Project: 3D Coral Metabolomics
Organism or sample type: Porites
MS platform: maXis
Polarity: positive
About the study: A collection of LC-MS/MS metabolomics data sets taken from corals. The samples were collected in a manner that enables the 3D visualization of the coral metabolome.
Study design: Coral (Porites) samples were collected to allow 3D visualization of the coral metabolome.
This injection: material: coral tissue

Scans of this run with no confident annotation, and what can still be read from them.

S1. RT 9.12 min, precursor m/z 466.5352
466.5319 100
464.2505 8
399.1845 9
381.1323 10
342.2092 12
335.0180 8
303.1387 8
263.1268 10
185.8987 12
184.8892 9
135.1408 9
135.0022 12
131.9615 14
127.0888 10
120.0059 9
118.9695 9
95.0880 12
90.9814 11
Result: Ion formula probably C32H68N+. This scan alone may not settle the call.

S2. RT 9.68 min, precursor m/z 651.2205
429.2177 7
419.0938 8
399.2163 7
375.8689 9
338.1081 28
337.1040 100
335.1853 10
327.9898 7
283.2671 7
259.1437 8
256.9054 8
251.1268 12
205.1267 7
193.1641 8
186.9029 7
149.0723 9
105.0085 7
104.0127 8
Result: Ion formula probably C36H36NaO10+. Estimated probability 0.57.

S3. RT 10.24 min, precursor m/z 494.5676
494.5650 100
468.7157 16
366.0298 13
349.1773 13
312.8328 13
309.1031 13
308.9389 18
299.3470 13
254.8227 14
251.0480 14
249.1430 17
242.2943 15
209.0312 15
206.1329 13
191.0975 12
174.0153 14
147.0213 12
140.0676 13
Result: Ion formula probably C34H72N+. This scan alone may not settle the call. Some main peaks are unassigned, so the spectrum may be mixed.

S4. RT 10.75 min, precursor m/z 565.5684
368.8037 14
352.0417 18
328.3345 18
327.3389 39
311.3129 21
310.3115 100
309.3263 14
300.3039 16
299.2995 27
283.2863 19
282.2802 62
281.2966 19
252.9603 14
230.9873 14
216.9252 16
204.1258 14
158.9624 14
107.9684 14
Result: The ion is C36H73N2O2+. This scan alone may not settle the call.

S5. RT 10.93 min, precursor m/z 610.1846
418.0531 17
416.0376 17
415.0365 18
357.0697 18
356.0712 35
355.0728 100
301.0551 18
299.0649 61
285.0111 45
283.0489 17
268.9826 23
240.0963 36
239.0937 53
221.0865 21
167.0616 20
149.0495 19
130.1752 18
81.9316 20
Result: Likely siloxane background ion. This scan alone may not settle the call. Estimated probability 0.93.

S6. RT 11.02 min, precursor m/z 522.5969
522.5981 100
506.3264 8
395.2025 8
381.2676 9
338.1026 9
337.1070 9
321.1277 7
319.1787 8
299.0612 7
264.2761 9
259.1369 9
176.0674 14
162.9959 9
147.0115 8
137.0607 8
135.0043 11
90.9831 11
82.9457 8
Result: Ion formula probably C36H76N+.

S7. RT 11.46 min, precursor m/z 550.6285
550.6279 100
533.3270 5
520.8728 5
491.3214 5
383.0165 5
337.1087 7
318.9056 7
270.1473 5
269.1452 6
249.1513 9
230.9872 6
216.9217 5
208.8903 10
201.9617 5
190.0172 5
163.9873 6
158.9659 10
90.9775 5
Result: Ion formula probably C38H80N+.

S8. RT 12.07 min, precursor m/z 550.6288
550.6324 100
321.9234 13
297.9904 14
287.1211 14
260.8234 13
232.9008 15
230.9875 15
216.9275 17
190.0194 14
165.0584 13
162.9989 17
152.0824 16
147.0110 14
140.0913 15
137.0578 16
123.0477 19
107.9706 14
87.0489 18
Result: Ion formula probably C38H80N+. Some main peaks are unassigned, so the spectrum may be mixed.

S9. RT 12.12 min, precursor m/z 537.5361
537.5367 6 precursor
385.1015 7
345.0913 7
299.3062 19 C18H39N2O+
283.2848 17
282.2791 100 C18H36NO+
281.9810 6
281.2956 15 C18H37N2+
280.1648 6
267.0140 6
233.1680 7
211.0164 6
200.8619 7
193.9249 6
182.1562 6
151.1207 6
135.0040 6
133.9881 6
Result: Ion C34H69N2O2+, likely [M+H]+ of C34H68N2O2; structure open. Estimated probability 0.81.
Possible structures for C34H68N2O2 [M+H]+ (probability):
N-[2-(hexadecanoylamino)ethyl]hexadecanamide, CCCCCCCCCCCCCCCC(=O)NCCNC(=O)CCCCCCCCCCCCCCC (38%)
2-hexyl-N-[2-(2-hexyldecanoylamino)ethyl]decanamide, CCCCCCCCC(CCCCCC)C(=O)NCCNC(=O)C(CCCCCC)CCCCCCCC (5%)
something else (57%)

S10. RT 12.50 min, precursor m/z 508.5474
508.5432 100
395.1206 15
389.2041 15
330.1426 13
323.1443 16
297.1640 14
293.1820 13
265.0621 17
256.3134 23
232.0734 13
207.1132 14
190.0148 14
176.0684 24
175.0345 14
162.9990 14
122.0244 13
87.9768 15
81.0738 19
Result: Ion formula probably C34H70NO+. This scan alone may not settle the call. Some main peaks are unassigned, so the spectrum may be mixed.
